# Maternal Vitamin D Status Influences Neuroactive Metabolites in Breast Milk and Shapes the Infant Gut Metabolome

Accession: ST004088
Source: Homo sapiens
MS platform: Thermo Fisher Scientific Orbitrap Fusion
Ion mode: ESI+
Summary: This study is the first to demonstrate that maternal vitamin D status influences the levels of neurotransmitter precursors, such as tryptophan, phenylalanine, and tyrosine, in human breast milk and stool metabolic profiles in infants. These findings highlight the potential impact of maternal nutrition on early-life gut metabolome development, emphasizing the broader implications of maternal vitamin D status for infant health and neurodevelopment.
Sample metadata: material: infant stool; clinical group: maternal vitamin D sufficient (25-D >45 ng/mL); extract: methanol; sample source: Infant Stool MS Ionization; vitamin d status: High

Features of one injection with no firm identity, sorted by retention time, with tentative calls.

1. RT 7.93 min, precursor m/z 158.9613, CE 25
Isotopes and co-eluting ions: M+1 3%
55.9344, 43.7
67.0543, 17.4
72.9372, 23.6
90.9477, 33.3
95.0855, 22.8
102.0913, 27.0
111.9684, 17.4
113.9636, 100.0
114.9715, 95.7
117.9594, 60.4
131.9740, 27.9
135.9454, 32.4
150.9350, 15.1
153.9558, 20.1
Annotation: Likely inorganic or metal-containing ion.

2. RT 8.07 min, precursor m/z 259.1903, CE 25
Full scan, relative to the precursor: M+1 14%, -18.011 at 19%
57.0700, 18.1 C4H9+
61.0361, 13.8
71.0857, 17.2 C5H11+ (C9H16O4 lost)
71.9349, 16.2
80.8935, 13.3
83.8747, 17.2
101.0596, 87.4 C5H9O2+ (C9H18O2 lost)
111.0440, 75.0 C6H7O2+ (C8H20O2 lost)
129.0546, 100.0 C6H9O3+ (C8H18O lost)
130.0584, 23.0
147.0652, 57.1 C6H11O4+ (C8H16 lost)
155.8472, 14.0
202.0777, 48.5
Annotation: [M+H]+ of C14H26O4; probably Mono(2-ethylhexyl) adipate, CCCCC(CC)COC(=O)CCCCC(=O)O or a near isomer. Class: Fatty Acyls.
Ranked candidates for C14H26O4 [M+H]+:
Mono(2-ethylhexyl) adipate, CCCCC(CC)COC(=O)CCCCC(=O)O: 19%
Diisobutyl adipate, CC(C)COC(=O)CCCCC(=O)OCC(C)C: 4%
something else: 77%

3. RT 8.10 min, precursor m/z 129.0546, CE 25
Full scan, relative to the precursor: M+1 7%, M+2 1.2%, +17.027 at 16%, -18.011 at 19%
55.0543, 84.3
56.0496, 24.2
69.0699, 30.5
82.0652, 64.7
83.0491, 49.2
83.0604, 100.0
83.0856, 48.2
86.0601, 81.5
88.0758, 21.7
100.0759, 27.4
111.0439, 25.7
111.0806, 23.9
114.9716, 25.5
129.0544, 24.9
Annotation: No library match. No confident formula. Neutral losses: H2O to 111.0439, CH2O2 to 83.0491, C2H2O3 to 55.0543. Fragments with one fitting formula: 111.0439 C6H7O2+, 83.0604 C4H7N2+, 83.0491 C5H7O+, 69.0699 C5H9+, 56.0496 C3H6N+, 55.0543 C4H7+.

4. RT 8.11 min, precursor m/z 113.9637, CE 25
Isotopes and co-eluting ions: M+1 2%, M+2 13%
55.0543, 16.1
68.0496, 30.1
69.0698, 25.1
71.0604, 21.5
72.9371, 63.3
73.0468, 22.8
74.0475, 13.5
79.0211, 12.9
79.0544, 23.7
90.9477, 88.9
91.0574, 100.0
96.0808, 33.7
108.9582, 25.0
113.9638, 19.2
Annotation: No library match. No confident formula.

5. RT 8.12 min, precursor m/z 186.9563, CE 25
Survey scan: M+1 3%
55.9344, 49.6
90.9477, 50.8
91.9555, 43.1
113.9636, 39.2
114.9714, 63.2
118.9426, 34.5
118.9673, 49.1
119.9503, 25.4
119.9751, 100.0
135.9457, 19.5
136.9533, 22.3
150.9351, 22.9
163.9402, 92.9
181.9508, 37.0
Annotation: Likely inorganic or metal-containing ion.

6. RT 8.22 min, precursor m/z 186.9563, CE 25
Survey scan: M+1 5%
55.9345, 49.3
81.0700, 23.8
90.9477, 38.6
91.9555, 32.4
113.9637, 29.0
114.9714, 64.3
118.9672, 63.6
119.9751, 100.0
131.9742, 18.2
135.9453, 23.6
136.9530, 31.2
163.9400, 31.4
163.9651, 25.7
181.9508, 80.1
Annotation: Likely inorganic or metal-containing ion.

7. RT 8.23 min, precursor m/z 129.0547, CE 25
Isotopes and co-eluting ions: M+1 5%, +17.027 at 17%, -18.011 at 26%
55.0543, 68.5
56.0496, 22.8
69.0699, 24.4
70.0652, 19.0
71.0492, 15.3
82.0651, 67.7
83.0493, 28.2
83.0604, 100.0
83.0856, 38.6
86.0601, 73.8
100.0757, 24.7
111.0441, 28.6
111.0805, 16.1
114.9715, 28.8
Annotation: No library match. No confident formula. Neutral losses: H2O to 111.0441, CH2O2 to 83.0493, C2H2O3 to 55.0543. Fragments with one fitting formula: 111.0441 C6H7O2+, 83.0604 C4H7N2+, 83.0493 C5H7O+, 71.0492 C4H7O+, 69.0699 C5H9+, 56.0496 C3H6N+, 55.0543 C4H7+.

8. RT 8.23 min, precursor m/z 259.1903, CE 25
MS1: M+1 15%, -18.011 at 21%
55.0543, 14.2 C4H7+
57.0699, 20.3 C4H9+
59.9791, 6.5
71.0856, 18.9 C5H11+ (C9H16O4 lost)
83.0492, 13.5 C5H7O+ (C9H20O3 lost)
95.0511, 7.2
101.0596, 87.5 C5H9O2+ (C9H18O2 lost)
111.0440, 73.8 C6H7O2+ (C8H20O2 lost)
129.0545, 100.0 C6H9O3+ (C8H18O lost)
147.0650, 79.2 C6H11O4+ (C8H16 lost)
168.8467, 6.5
172.2041, 8.3
202.0777, 22.2
243.9186, 6.4
Annotation: [M+H]+ of C14H26O4; probably Mono(2-ethylhexyl) adipate, CCCCC(CC)COC(=O)CCCCC(=O)O or a near isomer. Class: Fatty Acyls.
Ranked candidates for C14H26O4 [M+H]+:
Mono(2-ethylhexyl) adipate, CCCCC(CC)COC(=O)CCCCC(=O)O: 20%
Diisobutyl adipate, CC(C)COC(=O)CCCCC(=O)OCC(C)C: 4%
something else: 76%

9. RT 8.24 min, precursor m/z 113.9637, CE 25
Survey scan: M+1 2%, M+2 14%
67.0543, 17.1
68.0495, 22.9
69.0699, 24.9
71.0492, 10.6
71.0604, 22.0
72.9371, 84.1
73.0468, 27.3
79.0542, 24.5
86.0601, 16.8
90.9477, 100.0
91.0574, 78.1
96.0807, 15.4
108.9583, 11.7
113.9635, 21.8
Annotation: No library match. No confident formula.

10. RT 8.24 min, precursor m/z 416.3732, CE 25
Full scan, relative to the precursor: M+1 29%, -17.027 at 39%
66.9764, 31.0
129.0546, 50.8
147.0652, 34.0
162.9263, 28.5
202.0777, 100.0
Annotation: Ion formula probably C24H50NO4+. This scan alone may not settle the call.

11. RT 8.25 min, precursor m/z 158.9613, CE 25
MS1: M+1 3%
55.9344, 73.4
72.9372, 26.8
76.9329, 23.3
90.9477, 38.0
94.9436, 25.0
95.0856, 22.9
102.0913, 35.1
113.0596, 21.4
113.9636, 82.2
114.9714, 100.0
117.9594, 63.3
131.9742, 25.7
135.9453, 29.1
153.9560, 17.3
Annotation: Likely inorganic or metal-containing ion.

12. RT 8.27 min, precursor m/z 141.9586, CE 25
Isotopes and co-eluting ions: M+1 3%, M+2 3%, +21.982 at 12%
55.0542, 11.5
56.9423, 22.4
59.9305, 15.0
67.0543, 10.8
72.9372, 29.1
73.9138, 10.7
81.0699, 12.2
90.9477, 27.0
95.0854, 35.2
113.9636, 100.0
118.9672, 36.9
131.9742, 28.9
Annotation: Likely inorganic or metal-containing ion.

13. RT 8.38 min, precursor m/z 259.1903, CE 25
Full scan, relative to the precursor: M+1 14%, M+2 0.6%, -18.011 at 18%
55.0543, 11.7 C4H7+
57.0699, 19.2 C4H9+
71.0857, 15.5 C5H11+ (C9H16O4 lost)
83.0492, 6.9 C5H7O+ (C9H20O3 lost)
101.0597, 91.8 C5H9O2+ (C9H18O2 lost)
102.0565, 8.8
111.0440, 73.4 C6H7O2+ (C8H20O2 lost)
121.0904, 6.5
129.0546, 100.0 C6H9O3+ (C8H18O lost)
133.0849, 7.4
147.0650, 70.8 C6H11O4+ (C8H16 lost)
202.0777, 22.1
216.1471, 7.2
232.7773, 7.3
Annotation: [M+H]+ of C14H26O4; probably Mono(2-ethylhexyl) adipate, CCCCC(CC)COC(=O)CCCCC(=O)O or a near isomer. Class: Fatty Acyls.
Ranked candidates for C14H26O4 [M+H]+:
Mono(2-ethylhexyl) adipate, CCCCC(CC)COC(=O)CCCCC(=O)O: 20%
Diisobutyl adipate, CC(C)COC(=O)CCCCC(=O)OCC(C)C: 4%
something else: 76%

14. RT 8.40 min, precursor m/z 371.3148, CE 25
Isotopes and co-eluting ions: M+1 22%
71.0855, 13.5 C5H11+
72.0889, 5.0
83.0492, 4.1 C5H7O+
101.0596, 44.7 C5H9O2+
102.0630, 14.9
111.0440, 58.7 C6H7O2+
112.0473, 24.5
129.0545, 100.0 C6H9O3+
130.0579, 44.3
131.0591, 3.4
147.0650, 71.5 C6H11O4+
148.0684, 33.3
149.0696, 5.6
260.1939, 4.3
Annotation: [M+H]+ of C22H42O4; best candidate, uncertain: Di(2-ethylhexyl) adipate, CCCCC(CC)COC(=O)CCCCC(=O)OCC(CC)CCCC. Class: Fatty Acyls.
Ranked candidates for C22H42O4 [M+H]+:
Di(2-ethylhexyl) adipate, CCCCC(CC)COC(=O)CCCCC(=O)OCC(CC)CCCC: 69%
something else: 31%

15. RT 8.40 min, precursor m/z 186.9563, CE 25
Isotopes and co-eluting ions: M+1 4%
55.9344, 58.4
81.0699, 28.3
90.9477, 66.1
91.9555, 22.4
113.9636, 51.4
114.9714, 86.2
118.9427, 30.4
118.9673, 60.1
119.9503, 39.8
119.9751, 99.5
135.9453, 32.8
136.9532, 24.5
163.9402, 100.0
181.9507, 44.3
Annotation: Likely inorganic or metal-containing ion.

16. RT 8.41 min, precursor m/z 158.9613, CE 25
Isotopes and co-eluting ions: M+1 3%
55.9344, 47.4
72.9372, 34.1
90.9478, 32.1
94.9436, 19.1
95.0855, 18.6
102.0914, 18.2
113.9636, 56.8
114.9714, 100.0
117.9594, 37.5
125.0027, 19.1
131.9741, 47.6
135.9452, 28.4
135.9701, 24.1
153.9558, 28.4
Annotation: Likely inorganic or metal-containing ion.

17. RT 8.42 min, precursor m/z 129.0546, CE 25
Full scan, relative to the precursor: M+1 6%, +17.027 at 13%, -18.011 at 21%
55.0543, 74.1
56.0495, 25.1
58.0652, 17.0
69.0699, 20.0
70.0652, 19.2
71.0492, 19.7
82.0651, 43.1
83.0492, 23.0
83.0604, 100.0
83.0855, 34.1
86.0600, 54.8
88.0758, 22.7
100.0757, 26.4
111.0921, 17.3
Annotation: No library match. No confident formula. Neutral losses: CH2O2 to 83.0492, C2H2O3 to 55.0543. Fragments with one fitting formula: 83.0604 C4H7N2+, 83.0492 C5H7O+, 71.0492 C4H7O+, 69.0699 C5H9+, 56.0495 C3H6N+, 55.0543 C4H7+.

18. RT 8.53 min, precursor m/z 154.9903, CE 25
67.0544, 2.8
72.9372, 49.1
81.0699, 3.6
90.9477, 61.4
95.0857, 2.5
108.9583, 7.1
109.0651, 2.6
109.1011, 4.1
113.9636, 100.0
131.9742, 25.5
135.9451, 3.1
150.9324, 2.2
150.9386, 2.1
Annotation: Likely inorganic or metal-containing ion. The spectrum may be mixed.

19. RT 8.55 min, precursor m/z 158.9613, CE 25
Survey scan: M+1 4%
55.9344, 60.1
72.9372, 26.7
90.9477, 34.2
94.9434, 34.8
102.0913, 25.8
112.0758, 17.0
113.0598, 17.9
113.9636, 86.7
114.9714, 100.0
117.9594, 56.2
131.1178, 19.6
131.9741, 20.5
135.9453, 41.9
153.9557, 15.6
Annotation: Likely inorganic or metal-containing ion.

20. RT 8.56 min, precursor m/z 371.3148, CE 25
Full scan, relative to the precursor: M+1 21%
71.0856, 15.3 C5H11+
72.0889, 5.2
83.0492, 3.8
101.0596, 42.0 C5H9O2+
102.0630, 13.6
111.0440, 55.5 C6H7O2+
112.0474, 24.2
129.0546, 100.0 C6H9O3+
130.0579, 41.8
131.0589, 3.1
147.0650, 76.2 C6H11O4+
148.0684, 32.2
149.0695, 5.4
260.1938, 4.7
Annotation: [M+H]+ of C22H42O4; best candidate, uncertain: Di(2-ethylhexyl) adipate, CCCCC(CC)COC(=O)CCCCC(=O)OCC(CC)CCCC. Class: Fatty Acyls.
Ranked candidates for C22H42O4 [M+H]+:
Di(2-ethylhexyl) adipate, CCCCC(CC)COC(=O)CCCCC(=O)OCC(CC)CCCC: 69%
something else: 31%

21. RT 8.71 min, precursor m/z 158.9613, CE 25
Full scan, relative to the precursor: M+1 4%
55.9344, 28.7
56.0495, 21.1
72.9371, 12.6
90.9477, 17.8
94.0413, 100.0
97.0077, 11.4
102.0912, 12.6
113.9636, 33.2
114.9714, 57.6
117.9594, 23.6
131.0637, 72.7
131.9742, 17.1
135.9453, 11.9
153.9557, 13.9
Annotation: Likely inorganic or metal-containing ion. This scan alone may not settle the call.

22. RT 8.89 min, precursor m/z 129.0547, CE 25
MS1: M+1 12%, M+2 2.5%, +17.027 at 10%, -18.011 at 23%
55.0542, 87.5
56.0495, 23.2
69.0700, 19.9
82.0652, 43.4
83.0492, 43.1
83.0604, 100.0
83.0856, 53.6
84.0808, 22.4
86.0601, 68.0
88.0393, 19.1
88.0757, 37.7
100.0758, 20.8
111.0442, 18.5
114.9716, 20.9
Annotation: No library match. No confident formula. Neutral losses: H2O to 111.0442, CH2O2 to 83.0492, C2H2O3 to 55.0542. Fragments with one fitting formula: 111.0442 C6H7O2+, 88.0393 C3H6NO2+, 83.0604 C4H7N2+, 83.0492 C5H7O+, 69.0700 C5H9+, 56.0495 C3H6N+, 55.0542 C4H7+.

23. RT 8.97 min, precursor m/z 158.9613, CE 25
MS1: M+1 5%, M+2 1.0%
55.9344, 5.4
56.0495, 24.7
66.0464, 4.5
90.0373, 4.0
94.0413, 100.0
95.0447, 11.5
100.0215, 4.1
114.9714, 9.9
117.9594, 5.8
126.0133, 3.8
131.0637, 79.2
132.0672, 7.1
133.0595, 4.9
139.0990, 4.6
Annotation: Likely inorganic or metal-containing ion. This scan alone may not settle the call.

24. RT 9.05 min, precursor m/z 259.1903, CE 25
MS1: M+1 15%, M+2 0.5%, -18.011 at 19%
55.0543, 8.4 C4H7+
57.0699, 16.9 C4H9+
71.0855, 18.6 C5H11+ (C9H16O4 lost)
83.0492, 6.5 C5H7O+ (C9H20O3 lost)
101.0597, 77.2 C5H9O2+ (C9H18O2 lost)
107.9182, 5.6
111.0440, 70.4 C6H7O2+ (C8H20O2 lost)
121.1190, 5.1
129.0546, 100.0 C6H9O3+ (C8H18O lost)
147.0651, 54.8 C6H11O4+ (C8H16 lost)
148.1676, 5.4
150.9404, 6.0
202.0777, 15.9
240.9727, 5.3
Annotation: [M+H]+ of C14H26O4; probably Mono(2-ethylhexyl) adipate, CCCCC(CC)COC(=O)CCCCC(=O)O or a near isomer. Class: Fatty Acyls.
Ranked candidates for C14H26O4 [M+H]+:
Mono(2-ethylhexyl) adipate, CCCCC(CC)COC(=O)CCCCC(=O)O: 20%
Diisobutyl adipate, CC(C)COC(=O)CCCCC(=O)OCC(C)C: 4%
something else: 76%

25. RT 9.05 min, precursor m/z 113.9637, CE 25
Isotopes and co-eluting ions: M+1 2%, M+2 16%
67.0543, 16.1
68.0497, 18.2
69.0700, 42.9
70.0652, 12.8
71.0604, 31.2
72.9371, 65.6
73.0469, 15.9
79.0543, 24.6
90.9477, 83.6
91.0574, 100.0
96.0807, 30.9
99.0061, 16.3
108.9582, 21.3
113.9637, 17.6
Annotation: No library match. No confident formula.

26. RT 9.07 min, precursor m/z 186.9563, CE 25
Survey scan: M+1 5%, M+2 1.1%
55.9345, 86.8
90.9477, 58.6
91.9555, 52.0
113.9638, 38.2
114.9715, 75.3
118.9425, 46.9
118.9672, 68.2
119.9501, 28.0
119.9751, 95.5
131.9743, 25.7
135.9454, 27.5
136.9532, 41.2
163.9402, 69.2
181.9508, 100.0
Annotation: Likely inorganic or metal-containing ion.

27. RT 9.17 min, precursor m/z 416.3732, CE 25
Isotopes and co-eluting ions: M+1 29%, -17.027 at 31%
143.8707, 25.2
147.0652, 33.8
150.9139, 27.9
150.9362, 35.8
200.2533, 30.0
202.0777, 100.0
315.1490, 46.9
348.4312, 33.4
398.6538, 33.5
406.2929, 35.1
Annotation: Ion formula probably C24H50NO4+. Some main peaks are unassigned, so the spectrum may be mixed.

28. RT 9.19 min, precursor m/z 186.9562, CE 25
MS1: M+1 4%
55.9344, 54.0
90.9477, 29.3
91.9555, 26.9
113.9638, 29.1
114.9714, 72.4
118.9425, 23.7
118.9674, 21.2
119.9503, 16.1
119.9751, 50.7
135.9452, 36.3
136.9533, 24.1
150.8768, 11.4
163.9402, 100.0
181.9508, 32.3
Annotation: Likely inorganic or metal-containing ion.

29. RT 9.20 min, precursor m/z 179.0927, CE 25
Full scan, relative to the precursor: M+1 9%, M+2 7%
68.0496, 6.5 C4H6N+ (C4H5N3O lost)
69.0449, 5.4 C3H5N2+ (C5H6N2O lost)
95.0604, 29.1 C5H7N2+ (C3H4N2O lost)
96.0553, 3.0
108.0443, 9.6 C6H6NO+ (C2H5N3 lost)
110.0714, 4.4 C5H8N3+ (C3H3NO lost)
113.9637, 4.7
120.0555, 7.6 C6H6N3+ (C2H5NO lost)
131.9743, 3.0
134.0600, 3.2
137.0821, 100.0 C6H9N4+ (C2H2O lost)
152.0704, 5.7
155.9746, 3.1
179.0927, 21.3 C8H11N4O+ (precursor)
Annotation: Likely formula C8H10N4O ([M+H]+, ion C8H11N4O+).
